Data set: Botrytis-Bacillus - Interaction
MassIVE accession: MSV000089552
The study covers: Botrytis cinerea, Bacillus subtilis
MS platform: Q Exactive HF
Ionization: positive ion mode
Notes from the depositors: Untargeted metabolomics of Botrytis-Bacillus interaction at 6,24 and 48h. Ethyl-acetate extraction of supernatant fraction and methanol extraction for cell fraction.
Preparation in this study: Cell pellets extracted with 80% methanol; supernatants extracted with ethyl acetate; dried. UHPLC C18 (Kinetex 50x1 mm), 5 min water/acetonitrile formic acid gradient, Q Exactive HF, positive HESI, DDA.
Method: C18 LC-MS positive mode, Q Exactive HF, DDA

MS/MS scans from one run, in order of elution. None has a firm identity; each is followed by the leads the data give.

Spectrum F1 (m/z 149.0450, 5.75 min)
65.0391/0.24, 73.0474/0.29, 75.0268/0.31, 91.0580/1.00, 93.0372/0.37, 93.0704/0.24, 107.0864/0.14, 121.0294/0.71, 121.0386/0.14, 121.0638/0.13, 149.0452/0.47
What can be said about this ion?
Unknown.

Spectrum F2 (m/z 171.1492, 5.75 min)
55.0551/0.11 C4H7+, 71.0861/0.04, 72.0450/0.86 C3H6NO+, 83.0860/0.24 C6H11+, 89.0714/1.00 C3H9N2O+, 100.1128/0.09 C6H14N+, 171.1495/0.81 C9H19N2O+ precursor
What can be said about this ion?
Ion C9H19N2O+, likely [M+H]+ of C9H18N2O; structure open.
Chance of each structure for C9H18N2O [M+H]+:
3-Cyclohexyl-1,1-dimethylurea, CN(C)C(=O)NC1CCCCC1 (28%)
something else (72%)

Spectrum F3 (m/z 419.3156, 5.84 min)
57.0706/0.50 C4H9+, 71.0862/1.00 C5H11+, 85.1016/0.44 C6H13+, 149.0235/0.91 C8H5O3+, 177.1282/0.04, 222.0267/0.16, 325.8122/0.04
Best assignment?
Ion C26H43O4+, likely [M+H]+ of C26H42O4; structure open. Class: Benzene and substituted derivatives.
Chance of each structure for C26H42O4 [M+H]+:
Diisononyl phthalate, CC(C)CCCCCCOC(=O)c1ccccc1C(=O)OCCCCCCC(C)C (30%)
Bis(3,5,5-trimethylhexyl) phthalate, CC(CCOC(=O)c1ccccc1C(=O)OCCC(C)CC(C)(C)C)CC(C)(C)C (5%)
bis(2,4-dimethylheptyl) benzene-1,2-dicarboxylate, CCCC(C)CC(C)COC(=O)c1ccccc1C(=O)OCC(C)CC(C)CCC (3%)
something else (62%)

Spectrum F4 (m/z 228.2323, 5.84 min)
57.0706/0.08 C4H9+, 71.0860/0.04 C5H11+, 72.0451/0.01 C3H6NO+, 74.0607/0.03 C3H8NO+, 83.0859/0.01 C6H11+, 85.1014/0.02 C6H13+, 88.0762/0.12 C4H10NO+, 102.0917/0.07 C5H12NO+, 116.1071/0.02 C6H14NO+, 149.0012/0.01, 180.0812/0.01, 182.0963/0.10, 228.2322/1.00 C14H30NO+ precursor
What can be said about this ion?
Likely Tetradecanamide, CCCCCCCCCCCCCC(N)=O or a close isomer (C14H29NO, [M+H]+). Class: Fatty Acyls.
Chance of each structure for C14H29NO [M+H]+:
Tetradecanamide, CCCCCCCCCCCCCC(N)=O (89%)
something else (11%)

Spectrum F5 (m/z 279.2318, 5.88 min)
57.0706/0.18 C4H9+, 67.0549/0.35 C5H7+, 69.0706/0.21 C5H9+, 81.0704/0.45 C6H9+, 83.0861/0.12 C6H11+, 93.0704/0.16 C7H9+, 95.0860/0.35 C7H11+, 107.0859/0.10 C8H11+, 109.1016/0.27 C8H13+, 121.1011/0.13 C9H13+, 135.1174/0.11 C10H15+, 149.0234/1.00, 220.0203/0.18, 279.2328/0.11 C18H31O2+ precursor
What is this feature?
Ion formula C18H31O2+; adduct and structure open. Class: Fatty Acyls.

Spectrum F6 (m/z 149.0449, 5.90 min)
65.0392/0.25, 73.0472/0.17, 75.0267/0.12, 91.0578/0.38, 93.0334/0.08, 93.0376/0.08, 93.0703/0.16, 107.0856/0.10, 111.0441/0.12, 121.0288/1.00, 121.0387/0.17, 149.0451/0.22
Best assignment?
Low-mass fragments fit 111.0441 C6H7O2+.

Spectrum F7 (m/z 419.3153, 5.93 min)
57.0706/0.57 C4H9+, 71.0862/1.00 C5H11+, 85.1017/0.56 C6H13+, 119.9581/0.04, 149.0235/0.91 C8H5O3+, 167.0341/0.06 C8H7O4+, 196.0309/0.04, 245.8251/0.04, 269.0160/0.04, 342.2354/0.05, 361.2696/0.07, 419.3119/0.07 C26H43O4+ precursor
Identity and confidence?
Ion C26H43O4+, likely [M+H]+ of C26H42O4; structure open. Class: Benzene and substituted derivatives.
Chance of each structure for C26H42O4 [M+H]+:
Diisononyl phthalate, CC(C)CCCCCCOC(=O)c1ccccc1C(=O)OCCCCCCC(C)C (30%)
Bis(3,5,5-trimethylhexyl) phthalate, CC(CCOC(=O)c1ccccc1C(=O)OCCC(C)CC(C)(C)C)CC(C)(C)C (5%)
bis(2,4-dimethylheptyl) benzene-1,2-dicarboxylate, CCCC(C)CC(C)COC(=O)c1ccccc1C(=O)OCC(C)CC(C)CCC (3%)
something else (62%)

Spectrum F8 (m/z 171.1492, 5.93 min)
55.0550/0.14 C4H7+, 69.0705/0.05 C5H9+, 72.0450/0.95 C3H6NO+, 83.0861/0.27 C6H11+, 89.0715/1.00 C3H9N2O+, 100.1127/0.12 C6H14N+, 156.0930/0.03, 171.1493/0.88 C9H19N2O+ precursor
What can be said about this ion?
Ion C9H19N2O+, likely [M+H]+ of C9H18N2O; structure open.
Chance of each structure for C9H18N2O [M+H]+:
3-Cyclohexyl-1,1-dimethylurea, CN(C)C(=O)NC1CCCCC1 (28%)
something else (72%)

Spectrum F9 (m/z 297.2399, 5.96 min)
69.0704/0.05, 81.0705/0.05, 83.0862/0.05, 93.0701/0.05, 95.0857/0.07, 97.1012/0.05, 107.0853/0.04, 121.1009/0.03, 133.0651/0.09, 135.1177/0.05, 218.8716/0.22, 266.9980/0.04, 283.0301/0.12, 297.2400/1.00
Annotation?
Ion formula C16H34NaO3+; adduct and structure open. Another ion of the same compound would help confirm this.

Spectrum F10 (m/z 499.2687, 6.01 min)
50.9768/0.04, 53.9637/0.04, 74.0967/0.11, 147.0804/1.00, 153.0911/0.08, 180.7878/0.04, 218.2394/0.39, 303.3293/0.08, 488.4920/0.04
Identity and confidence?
Low-mass fragments fit 147.0804 C10H11O+, 74.0967 C4H12N+.

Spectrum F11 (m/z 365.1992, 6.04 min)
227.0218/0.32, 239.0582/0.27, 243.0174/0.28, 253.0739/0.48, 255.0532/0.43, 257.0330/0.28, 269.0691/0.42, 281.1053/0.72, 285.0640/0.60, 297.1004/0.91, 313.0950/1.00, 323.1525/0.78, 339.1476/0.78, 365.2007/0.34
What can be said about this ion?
Reads as iron adduct ion (FeC16H37O5+).

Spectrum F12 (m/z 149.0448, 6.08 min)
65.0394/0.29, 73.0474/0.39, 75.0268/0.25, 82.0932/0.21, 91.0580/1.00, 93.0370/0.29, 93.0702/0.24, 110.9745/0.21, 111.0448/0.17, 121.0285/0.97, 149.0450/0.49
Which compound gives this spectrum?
Low-mass fragments fit 111.0448 C6H7O2+.

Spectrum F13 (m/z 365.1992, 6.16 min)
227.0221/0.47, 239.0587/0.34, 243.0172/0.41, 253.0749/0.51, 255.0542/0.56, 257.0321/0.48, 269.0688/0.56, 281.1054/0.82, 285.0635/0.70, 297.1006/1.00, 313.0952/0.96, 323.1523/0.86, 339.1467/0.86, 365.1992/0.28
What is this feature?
Reads as iron adduct ion (FeC16H37O5+).

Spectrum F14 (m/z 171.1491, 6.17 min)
55.0550/0.09 C4H7+, 69.0705/0.06 C5H9+, 72.0450/0.93 C3H6NO+, 83.0862/0.25 C6H11+, 89.0715/1.00 C3H9N2O+, 100.1126/0.19 C6H14N+, 147.9700/0.04, 171.1495/0.84 C9H19N2O+ precursor
What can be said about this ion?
Ion C9H19N2O+, likely [M+H]+ of C9H18N2O; structure open.
Chance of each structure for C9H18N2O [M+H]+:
3-Cyclohexyl-1,1-dimethylurea, CN(C)C(=O)NC1CCCCC1 (28%)
something else (72%)

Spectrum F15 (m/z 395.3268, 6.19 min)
69.0704/0.12 C5H9+, 83.0859/0.04 C6H11+, 88.0760/0.06 C4H10NO+, 98.0605/0.12 C5H8NO+, 99.1042/0.06, 156.1380/0.04 C9H18NO+, 164.1066/0.07 C10H14NO+, 167.1179/0.22 C9H15N2O+, 181.1338/0.17 C10H17N2O+, 182.1903/0.29 C12H24N+, 303.3266/0.05, 349.2847/0.80, 363.2992/0.06, 395.3266/1.00 C23H43N2O3+ precursor
Identity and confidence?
Ion formula probably C23H43N2O3+.
